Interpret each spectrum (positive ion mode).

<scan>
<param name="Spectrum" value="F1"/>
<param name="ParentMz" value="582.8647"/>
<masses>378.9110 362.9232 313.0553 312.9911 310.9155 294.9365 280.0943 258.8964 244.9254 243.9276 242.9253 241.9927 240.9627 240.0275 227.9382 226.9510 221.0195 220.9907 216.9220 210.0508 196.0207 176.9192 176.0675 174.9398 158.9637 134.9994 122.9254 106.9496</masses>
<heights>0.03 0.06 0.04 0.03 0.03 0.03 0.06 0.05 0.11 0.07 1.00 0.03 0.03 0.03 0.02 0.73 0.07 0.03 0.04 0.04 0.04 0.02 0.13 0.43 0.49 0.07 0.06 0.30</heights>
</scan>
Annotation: Reads as inorganic or metal-containing ion. Eluted at 0.5 min.

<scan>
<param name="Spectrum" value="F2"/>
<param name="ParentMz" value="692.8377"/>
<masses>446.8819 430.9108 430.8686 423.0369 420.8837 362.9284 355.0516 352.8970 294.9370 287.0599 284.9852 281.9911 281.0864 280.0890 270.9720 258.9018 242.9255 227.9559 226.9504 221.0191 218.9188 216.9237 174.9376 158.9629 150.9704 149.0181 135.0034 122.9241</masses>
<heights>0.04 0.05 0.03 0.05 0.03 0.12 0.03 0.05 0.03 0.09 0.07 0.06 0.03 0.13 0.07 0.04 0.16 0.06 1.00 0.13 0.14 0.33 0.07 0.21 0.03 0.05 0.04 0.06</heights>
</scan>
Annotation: Reads as inorganic or metal-containing ion. Eluted at 0.5 min.

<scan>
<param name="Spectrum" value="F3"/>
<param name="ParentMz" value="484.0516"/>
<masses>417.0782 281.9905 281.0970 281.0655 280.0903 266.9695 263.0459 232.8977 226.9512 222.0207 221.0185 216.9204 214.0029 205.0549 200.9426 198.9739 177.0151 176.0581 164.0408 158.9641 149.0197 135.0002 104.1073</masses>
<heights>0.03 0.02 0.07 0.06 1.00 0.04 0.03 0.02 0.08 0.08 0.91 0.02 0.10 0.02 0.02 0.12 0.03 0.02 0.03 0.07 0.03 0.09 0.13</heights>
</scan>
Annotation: Ion formula probably C23H19ClN3O3S2+. Eluted at 0.6 min.
Assigned peaks: m/z 226.9512 C8H4ClN2S2+ | m/z 198.9739 C7H4ClN2OS+

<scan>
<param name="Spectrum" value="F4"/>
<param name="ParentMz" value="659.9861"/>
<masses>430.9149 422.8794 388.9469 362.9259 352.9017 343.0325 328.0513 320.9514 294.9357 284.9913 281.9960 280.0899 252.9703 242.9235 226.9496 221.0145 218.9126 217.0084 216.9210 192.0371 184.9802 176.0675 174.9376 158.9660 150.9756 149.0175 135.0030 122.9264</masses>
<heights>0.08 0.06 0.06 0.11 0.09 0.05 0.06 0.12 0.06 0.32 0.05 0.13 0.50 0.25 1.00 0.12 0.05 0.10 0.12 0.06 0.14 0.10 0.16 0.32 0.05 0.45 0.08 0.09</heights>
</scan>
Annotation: Reads as inorganic or metal-containing ion. This scan alone may not settle the call. Eluted at 0.4 min.

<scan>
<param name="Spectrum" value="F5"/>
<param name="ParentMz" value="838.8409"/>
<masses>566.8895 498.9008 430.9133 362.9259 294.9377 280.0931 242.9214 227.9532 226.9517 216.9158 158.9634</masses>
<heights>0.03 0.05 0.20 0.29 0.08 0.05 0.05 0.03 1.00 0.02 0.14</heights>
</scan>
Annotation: Likely salt cluster ion: C12H8O20F6Na11+. Eluted at 0.4 min.

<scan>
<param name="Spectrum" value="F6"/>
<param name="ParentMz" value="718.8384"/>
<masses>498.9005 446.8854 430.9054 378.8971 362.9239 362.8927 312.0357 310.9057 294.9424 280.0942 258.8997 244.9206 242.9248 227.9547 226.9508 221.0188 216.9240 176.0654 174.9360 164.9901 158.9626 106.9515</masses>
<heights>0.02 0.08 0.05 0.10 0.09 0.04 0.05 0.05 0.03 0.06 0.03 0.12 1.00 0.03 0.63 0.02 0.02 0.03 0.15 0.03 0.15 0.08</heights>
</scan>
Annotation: Likely salt cluster ion: C10H10O20Na10K+. Eluted at 0.5 min.

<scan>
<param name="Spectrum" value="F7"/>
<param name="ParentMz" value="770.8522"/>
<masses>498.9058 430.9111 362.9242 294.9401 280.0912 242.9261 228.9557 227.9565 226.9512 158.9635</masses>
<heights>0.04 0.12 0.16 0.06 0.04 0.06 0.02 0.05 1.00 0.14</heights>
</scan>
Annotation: Likely salt cluster ion: C11H7O18F6Na10+. This scan alone may not settle the call. Eluted at 0.4 min.

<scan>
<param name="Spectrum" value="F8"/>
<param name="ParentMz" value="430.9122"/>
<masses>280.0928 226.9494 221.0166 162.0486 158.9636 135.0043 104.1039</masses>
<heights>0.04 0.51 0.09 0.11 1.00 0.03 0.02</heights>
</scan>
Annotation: Reads as inorganic or metal-containing ion. Eluted at 0.3 min.

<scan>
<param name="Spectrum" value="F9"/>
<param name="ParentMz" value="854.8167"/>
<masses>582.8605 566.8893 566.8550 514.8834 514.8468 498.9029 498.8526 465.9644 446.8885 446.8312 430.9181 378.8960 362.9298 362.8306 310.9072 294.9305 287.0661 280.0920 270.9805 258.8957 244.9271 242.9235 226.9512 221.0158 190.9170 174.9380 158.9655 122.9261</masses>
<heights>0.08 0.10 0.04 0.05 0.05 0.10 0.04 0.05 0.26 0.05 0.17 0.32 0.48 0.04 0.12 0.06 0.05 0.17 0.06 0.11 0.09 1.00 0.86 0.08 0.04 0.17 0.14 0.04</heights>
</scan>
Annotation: Likely salt cluster ion: C12H8O20F6Na10K+. Eluted at 0.5 min.

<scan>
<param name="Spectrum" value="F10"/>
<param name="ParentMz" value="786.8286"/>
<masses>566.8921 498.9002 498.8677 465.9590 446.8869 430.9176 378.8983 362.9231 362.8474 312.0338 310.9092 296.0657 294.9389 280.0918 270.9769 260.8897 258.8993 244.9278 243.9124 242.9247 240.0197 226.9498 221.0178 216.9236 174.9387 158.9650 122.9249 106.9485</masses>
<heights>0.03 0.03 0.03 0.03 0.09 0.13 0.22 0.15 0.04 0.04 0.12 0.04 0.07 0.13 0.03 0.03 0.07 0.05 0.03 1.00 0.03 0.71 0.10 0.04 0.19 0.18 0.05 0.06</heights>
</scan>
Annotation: Likely salt cluster ion: C11H7O18F6Na9K+. Eluted at 0.5 min.

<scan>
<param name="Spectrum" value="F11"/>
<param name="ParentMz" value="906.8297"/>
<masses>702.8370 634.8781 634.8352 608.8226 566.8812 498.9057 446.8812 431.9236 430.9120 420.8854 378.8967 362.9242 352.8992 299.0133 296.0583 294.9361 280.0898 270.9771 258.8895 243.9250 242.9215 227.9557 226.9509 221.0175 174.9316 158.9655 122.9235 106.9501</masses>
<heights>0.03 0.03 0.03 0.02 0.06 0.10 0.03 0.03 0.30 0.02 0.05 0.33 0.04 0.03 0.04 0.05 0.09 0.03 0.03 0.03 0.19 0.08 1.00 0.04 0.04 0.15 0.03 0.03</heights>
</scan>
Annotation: Likely salt cluster ion: C13H13O26Na14+. This scan alone may not settle the call. Eluted at 0.5 min.

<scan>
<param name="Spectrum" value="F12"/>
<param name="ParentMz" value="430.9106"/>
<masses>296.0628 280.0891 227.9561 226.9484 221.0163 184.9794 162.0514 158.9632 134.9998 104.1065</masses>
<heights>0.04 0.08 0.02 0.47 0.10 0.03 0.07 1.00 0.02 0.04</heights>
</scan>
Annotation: Reads as inorganic or metal-containing ion. Eluted at 0.3 min.

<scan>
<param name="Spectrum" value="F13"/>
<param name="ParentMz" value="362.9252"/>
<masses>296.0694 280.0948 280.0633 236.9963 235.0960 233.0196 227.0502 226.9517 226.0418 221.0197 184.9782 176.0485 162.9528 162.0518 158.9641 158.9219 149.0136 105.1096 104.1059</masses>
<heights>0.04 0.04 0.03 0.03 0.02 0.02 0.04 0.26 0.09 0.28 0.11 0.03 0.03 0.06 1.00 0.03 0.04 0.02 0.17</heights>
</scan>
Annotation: Reads as inorganic or metal-containing ion. This scan alone may not settle the call. Eluted at 0.4 min.

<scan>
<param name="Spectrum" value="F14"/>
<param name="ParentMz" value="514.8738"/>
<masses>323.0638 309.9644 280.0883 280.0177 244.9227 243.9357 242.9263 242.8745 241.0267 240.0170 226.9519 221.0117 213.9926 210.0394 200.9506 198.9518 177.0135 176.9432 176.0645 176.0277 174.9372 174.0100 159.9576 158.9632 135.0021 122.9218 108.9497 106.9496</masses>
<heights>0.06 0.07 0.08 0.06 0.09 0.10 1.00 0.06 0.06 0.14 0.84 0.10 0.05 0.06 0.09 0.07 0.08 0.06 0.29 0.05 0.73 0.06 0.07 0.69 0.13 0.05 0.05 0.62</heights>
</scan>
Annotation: Reads as inorganic or metal-containing ion. Eluted at 0.5 min.

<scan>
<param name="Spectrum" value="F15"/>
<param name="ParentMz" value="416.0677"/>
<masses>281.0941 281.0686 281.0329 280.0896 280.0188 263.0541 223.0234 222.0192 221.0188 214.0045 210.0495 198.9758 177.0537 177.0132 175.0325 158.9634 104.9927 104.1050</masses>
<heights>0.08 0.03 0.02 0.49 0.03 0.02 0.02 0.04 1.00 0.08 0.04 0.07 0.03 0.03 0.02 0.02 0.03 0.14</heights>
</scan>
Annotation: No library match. No confident formula. Eluted at 0.5 min.

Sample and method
Source given for the study: animalia
Instrument: maXis
Preparation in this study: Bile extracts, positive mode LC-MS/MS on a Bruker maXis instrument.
Method: positive mode LC-MS/MS, maXis
Material: bile
Study: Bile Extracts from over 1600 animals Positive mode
